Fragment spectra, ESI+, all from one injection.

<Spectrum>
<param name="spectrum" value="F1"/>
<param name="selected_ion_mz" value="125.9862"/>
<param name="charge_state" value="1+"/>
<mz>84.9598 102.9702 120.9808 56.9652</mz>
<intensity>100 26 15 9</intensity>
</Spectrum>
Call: Likely calcium adduct ion: CaC3H4NO2+. Estimated probability 0.65. It comes off at 4.5 min.

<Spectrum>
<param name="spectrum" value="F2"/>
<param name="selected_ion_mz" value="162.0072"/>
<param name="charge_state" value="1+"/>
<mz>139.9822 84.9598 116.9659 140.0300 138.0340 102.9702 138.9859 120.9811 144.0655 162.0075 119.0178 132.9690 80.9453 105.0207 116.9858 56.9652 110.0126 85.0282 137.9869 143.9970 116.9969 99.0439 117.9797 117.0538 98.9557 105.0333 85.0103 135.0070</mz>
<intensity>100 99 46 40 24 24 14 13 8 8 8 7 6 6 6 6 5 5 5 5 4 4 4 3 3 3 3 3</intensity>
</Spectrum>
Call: Reads as inorganic or metal-containing ion. A better scan would help confirm this. Estimated probability 0.78. It comes off at 4.6 min.

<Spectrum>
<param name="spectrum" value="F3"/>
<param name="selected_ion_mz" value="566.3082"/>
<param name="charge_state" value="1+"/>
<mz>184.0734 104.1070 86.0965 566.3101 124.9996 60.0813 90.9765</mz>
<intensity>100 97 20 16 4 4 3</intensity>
<ann>"C5H15NO4P+" "C5H14NO+" "C5H12N+" "C26H49NO10P+ (precursor)" "" "" ""</ann>
</Spectrum>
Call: Best ion formula, uncertain: C26H49NO10P+. Estimated probability 0.63. It comes off at 4.6 min.

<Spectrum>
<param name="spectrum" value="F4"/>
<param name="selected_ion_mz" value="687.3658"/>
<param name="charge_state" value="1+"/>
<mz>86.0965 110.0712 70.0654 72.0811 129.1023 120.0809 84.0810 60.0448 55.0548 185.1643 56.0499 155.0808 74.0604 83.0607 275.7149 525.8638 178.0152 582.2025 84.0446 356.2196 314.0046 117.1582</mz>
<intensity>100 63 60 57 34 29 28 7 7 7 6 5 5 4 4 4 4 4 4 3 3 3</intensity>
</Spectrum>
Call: By mass alone: 129.1023 C6H13N2O+, 120.0809 C8H10N+, 110.0712 C5H8N3+, 86.0965 C5H12N+, 84.0810 C5H10N+, 72.0811 C4H10N+, 70.0654 C4H8N+, 60.0448 C2H6NO+, 56.0499 C3H6N+, 55.0548 C4H7+. No formula scored well. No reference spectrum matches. It comes off at 4.6 min.

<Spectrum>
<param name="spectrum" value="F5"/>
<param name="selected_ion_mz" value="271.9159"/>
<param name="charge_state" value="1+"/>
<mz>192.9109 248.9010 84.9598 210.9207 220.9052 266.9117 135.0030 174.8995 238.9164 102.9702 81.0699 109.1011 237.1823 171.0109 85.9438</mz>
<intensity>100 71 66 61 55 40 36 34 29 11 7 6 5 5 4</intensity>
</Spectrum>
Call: Reads as inorganic or metal-containing ion. Estimated probability 0.80. It comes off at 4.6 min.

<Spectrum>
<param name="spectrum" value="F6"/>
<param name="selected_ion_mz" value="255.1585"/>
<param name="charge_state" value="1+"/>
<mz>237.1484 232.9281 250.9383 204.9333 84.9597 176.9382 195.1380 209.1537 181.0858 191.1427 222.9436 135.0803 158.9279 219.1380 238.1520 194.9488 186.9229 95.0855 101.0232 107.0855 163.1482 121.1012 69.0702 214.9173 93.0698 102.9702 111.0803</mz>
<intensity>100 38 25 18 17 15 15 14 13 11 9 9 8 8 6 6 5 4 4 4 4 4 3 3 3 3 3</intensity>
<ann>"C14H21O3+ (H2O lost)" "" "" "" "" "" "C12H19O2+ (C2H4O2 lost)" "C13H21O2+ (CH2O2 lost)" "C10H13O3+ (C4H10O lost)" "C13H19O+ (CH2O2 + H2O lost)" "" "C9H11O+ (C5H12O3 lost)" "" "C14H19O2+ (2 H2O lost)" "" "" "" "C7H11+ (C7H12O4 lost)" "" "" "" "" "" "" "" "" ""</ann>
</Spectrum>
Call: Ion C14H23O4+, likely [M+H]+ of C14H22O4; structure open. A better scan would help confirm this. Estimated probability 0.83. It comes off at 4.6 min.

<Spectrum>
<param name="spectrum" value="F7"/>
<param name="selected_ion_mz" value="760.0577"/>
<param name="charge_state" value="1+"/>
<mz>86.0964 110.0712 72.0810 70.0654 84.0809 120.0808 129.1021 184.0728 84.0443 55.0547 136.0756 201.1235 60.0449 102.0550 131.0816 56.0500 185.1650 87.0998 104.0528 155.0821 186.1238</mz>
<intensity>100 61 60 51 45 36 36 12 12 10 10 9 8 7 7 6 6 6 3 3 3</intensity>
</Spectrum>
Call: By mass alone: 136.0756 C8H10NO+, 131.0816 C5H11N2O2+, 129.1021 C6H13N2O+, 120.0808 C8H10N+, 110.0712 C5H8N3+, 102.0550 C4H8NO2+, 86.0964 C5H12N+, 84.0809 C5H10N+, 84.0443 C4H6NO+, 72.0810 C4H10N+, 70.0654 C4H8N+, 60.0449 C2H6NO+, 56.0500 C3H6N+, 55.0547 C4H7+. No formula scored well. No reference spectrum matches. It comes off at 4.6 min.

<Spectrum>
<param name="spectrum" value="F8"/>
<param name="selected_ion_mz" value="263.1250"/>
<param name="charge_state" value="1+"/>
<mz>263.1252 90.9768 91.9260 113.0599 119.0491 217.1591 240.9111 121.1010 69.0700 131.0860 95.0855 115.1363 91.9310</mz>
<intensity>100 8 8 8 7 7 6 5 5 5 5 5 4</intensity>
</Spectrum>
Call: Best ion formula, uncertain: C13H20NaO4+. Another ion of the same compound would help confirm this. It comes off at 4.5 min.
